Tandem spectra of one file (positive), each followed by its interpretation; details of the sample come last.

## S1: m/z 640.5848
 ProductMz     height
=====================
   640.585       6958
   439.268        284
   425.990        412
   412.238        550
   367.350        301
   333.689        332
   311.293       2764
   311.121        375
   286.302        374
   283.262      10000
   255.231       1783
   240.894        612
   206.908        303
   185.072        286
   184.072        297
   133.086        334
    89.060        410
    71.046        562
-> Best ion formula, uncertain: C39H78NO5+. Retention time: 1044 s.
Peak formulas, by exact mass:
- m/z 255.231 C16H31O2+
- m/z 283.262 C18H35O2+
- m/z 311.293 C20H39O2+
- m/z 640.585 C39H78NO5+ (precursor)

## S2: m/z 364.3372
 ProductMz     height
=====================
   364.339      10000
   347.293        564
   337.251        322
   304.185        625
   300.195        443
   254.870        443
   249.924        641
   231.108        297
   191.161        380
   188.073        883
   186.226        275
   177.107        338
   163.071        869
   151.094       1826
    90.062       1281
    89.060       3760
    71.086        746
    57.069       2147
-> Formula: undetermined. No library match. Retention time: 1047 s.

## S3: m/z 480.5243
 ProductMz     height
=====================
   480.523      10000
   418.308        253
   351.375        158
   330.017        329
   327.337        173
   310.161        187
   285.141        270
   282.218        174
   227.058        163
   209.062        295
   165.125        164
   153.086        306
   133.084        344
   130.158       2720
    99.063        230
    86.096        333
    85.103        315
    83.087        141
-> Formula: undetermined. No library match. Retention time: 1043 s.

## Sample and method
Organism: Mus musculus
Mass spectrometer: 6545 Q-TOF LC/MS
Preparation in this study: BALF extracted with chloroform-methanol-water (1:3:1); LC-MS/MS on Agilent 6545 Q-TOF, Poroshell 120 SB-C18 column (2.1x100 mm, 2.7 um), positive mode.
Health: ARDS model
Material: bronchoalveolar lavage fluid
Treatment: LPS ARDS plus IL10 engineered EVs
Latitude and longitude as deposited: 40.00 N, 83.02 W
Extract: chloroform-methanol-water (1:3:1)
Data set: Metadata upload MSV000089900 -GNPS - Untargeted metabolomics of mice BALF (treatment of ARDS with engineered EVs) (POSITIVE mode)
